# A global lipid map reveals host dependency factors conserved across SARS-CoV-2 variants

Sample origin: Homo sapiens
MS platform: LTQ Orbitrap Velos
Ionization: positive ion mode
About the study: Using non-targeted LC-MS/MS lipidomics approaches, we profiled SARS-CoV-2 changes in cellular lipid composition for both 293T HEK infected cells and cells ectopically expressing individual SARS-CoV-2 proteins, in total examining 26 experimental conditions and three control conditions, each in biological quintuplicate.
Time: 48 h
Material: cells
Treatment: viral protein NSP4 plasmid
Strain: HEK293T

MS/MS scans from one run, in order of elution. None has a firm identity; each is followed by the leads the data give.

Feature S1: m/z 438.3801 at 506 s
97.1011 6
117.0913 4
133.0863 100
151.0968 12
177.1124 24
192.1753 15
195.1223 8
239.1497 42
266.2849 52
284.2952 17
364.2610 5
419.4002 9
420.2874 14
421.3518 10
Tentative composition C23H52NO6+.
Possible structures for C23H48O6 [M+NH4]+ (probability): 2-[2-[2-[2-(2-tridecoxyethoxy)ethoxy]ethoxy]ethoxy]ethanol, CCCCCCCCCCCCCOCCOCCOCCOCCOCCO, p=10%; none of these, p=90%
Peak formulas, by exact mass: 239.1497 C10H23O6+; 195.1223 C8H19O5+; 192.1753 C13H22N+; 151.0968 C6H15O4+; 117.0913 C6H13O2+; 97.1011 C7H13+

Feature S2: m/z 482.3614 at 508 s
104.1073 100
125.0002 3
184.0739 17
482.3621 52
Probably LPC O-16:0, C24H52NO6P, as [M+H]+.
Peak formulas, by exact mass: 482.3621 C24H53NO6P+ (precursor); 184.0739 C5H15NO4P+; 104.1073 C5H14NO+

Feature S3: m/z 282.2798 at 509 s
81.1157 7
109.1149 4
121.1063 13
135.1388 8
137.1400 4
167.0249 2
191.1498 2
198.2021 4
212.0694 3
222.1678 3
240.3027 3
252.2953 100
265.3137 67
Tentative composition C18H36NO+. Much of the strong signal is not assigned to this ion.

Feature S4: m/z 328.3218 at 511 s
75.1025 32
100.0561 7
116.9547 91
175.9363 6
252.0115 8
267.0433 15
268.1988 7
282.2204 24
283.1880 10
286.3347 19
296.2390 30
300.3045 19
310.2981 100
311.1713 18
Tentative composition C20H42NO2+. Much of the strong signal is not assigned to this ion.

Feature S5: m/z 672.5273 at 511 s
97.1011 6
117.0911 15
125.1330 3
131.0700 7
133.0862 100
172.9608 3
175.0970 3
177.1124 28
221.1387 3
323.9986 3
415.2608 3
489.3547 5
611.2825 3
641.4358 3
Tentatively CCCCCCCCCCCCCCOCCOCCOCCOCCOCCOCCOCCOCCOCCOCCO or a related isomer (C34H70O11, [M+NH4]+). Class: Organooxygen compounds.
Possible structures for C34H70O11 [M+NH4]+ (probability): CCCCCCCCCCCCCCOCCOCCOCCOCCOCCOCCOCCOCCOCCOCCO, p=49%; none of these, p=51%
Peak formulas, by exact mass: 177.1124 C8H17O4+; 133.0862 C6H13O3+; 131.0700 C6H11O3+; 117.0911 C6H13O2+; 97.1011 C7H13+

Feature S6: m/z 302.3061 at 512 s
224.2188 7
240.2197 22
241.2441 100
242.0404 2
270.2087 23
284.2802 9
The ion is C18H40NO2+. Much of the strong signal is not assigned to this ion.

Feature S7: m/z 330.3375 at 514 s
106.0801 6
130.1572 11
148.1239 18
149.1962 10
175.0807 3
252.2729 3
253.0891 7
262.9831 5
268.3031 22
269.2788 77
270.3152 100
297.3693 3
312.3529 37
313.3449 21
The ion is C20H44NO2+.

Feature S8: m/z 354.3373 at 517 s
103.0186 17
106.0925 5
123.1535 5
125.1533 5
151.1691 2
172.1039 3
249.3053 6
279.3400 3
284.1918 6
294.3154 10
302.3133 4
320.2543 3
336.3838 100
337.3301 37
Tentative composition C22H44NO2+. Much of the strong signal is not assigned to this ion.

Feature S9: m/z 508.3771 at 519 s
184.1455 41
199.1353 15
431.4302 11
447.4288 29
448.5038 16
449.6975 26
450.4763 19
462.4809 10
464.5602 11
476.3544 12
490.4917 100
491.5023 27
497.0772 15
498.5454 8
Tentative composition C26H55NO6P+. Much of the strong signal is not assigned to this ion.

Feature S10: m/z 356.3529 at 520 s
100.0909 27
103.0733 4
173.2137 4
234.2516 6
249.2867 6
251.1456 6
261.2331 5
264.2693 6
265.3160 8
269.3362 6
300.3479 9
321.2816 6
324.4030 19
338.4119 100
Tentative composition C22H46NO2+. Much of the strong signal is not assigned to this ion.

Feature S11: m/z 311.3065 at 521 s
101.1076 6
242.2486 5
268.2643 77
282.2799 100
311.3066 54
Ion C19H39N2O+, likely [M+H]+ of C19H38N2O; structure open.
Peak formulas, by exact mass: 311.3066 C19H39N2O+ (precursor); 282.2799 C18H36NO+ loss of CH3N; 268.2643 C17H34NO+ loss of C2H5N; 242.2486 C15H32NO+ loss of C4H7N; 101.1076 C5H13N2+

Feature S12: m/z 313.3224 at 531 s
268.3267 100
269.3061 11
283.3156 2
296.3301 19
The ion is C19H41N2O+. This scan alone may not settle the call. Much of the strong signal is not assigned to this ion.

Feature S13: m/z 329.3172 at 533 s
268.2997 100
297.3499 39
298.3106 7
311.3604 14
Tentative composition C19H41N2O2+.
Peak formulas, by exact mass: 268.2997 C18H38N+ loss of CH3NO2

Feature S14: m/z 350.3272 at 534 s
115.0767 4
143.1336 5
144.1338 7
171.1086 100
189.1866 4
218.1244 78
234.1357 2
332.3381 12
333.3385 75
Tentative composition C19H44NO4+. This ion alone may not settle the call. Much of the strong signal is not assigned to this ion.

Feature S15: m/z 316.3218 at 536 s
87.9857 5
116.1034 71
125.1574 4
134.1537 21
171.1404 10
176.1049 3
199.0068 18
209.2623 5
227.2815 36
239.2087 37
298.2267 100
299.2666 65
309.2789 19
Tentative composition C19H42NO2+. Much of the strong signal is not assigned to this ion.

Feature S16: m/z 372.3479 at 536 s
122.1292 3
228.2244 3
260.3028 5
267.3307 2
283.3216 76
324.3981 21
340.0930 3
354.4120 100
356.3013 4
Tentative composition C22H46NO3+. This scan alone may not settle the call. Much of the strong signal is not assigned to this ion.

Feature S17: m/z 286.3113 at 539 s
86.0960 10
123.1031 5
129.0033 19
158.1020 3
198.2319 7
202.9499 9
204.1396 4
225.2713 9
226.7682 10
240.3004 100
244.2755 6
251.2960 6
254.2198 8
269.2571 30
Tentative composition C18H40NO+. This scan alone may not settle the call. Much of the strong signal is not assigned to this ion.

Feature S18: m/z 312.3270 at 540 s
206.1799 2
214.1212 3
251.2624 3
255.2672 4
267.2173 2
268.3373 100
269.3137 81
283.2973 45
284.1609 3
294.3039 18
Tentative composition C20H42NO+. This ion alone may not settle the call.

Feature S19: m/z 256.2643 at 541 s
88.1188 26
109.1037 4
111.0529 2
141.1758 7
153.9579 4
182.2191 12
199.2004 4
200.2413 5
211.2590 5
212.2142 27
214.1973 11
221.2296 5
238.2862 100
Tentative composition C16H34NO+. This scan alone may not settle the call. Much of the strong signal is not assigned to this ion.

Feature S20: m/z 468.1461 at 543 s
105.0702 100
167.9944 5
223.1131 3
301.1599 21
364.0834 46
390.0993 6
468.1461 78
Tentative composition C29H26NOS2+.
Peak formulas, by exact mass: 468.1461 C29H26NOS2+ (precursor); 390.0993 C23H20NOS2+ loss of C6H6; 364.0834 C21H18NOS2+; 301.1599 C22H21O+; 167.9944 C7H6NS2+; 105.0702 C8H9+

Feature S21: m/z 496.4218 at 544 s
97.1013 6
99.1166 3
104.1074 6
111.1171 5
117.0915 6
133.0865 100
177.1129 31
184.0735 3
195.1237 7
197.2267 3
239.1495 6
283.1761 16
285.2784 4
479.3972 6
Tentatively 3,6,9,12,15,18-Hexaoxadotriacontan-1-ol, CCCCCCCCCCCCCCOCCOCCOCCOCCOCCOCCO or a related isomer (C26H54O7, [M+NH4]+).
Possible structures for C26H54O7 [M+NH4]+ (probability): 3,6,9,12,15,18-Hexaoxadotriacontan-1-ol, CCCCCCCCCCCCCCOCCOCCOCCOCCOCCOCCO, p=41%; CCCCCCCCCCCCC(C)OCCOCCOCCOCCOCCOCCO (in silico), p=7%; none of these, p=52%
Peak formulas, by exact mass: 283.1761 C12H27O7+; 239.1495 C10H23O6+; 195.1237 C8H19O5+; 117.0915 C6H13O2+; 111.1171 C8H15+; 97.1013 C7H13+

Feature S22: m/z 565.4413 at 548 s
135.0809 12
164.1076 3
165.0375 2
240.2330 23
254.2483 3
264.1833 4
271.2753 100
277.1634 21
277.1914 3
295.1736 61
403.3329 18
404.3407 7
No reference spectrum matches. Ranked ion formulas (unconfirmed): C33H61N2O3S+ (score 0.12, explains 97%). Fragments with one fitting formula: 135.0809 C9H11O+.

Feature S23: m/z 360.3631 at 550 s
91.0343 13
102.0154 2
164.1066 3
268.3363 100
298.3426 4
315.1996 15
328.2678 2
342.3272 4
The ion is C25H46N+. This scan alone may not settle the call. Much of the strong signal is not assigned to this ion.

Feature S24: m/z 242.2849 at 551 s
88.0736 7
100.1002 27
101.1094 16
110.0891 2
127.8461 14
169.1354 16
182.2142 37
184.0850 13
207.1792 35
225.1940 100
Tentative composition C16H36N+. Much of the strong signal is not assigned to this ion.

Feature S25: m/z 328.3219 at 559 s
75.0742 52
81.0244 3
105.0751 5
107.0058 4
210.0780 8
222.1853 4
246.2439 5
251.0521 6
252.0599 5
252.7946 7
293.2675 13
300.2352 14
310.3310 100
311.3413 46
Tentative composition C20H42NO2+. Much of the strong signal is not assigned to this ion.

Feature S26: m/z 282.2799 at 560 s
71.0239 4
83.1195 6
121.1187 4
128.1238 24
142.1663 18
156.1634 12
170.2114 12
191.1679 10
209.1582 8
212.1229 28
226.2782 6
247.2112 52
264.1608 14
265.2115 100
Tentative composition C18H36NO+. Much of the strong signal is not assigned to this ion.

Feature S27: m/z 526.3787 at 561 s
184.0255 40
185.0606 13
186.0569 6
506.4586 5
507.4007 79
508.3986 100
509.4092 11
The ion is C26H55NO7P+. The selected precursor is its M+2 isotope peak.

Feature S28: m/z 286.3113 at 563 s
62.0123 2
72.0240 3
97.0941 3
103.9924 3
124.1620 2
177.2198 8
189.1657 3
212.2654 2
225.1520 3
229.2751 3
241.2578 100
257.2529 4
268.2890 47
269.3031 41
Tentative composition C18H40NO+. This scan alone may not settle the call. Much of the strong signal is not assigned to this ion.

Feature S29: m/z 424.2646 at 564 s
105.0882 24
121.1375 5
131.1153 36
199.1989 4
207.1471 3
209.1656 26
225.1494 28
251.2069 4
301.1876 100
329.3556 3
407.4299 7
The ion is C30H34NO+. This scan alone may not settle the call. Much of the strong signal is not assigned to this ion.
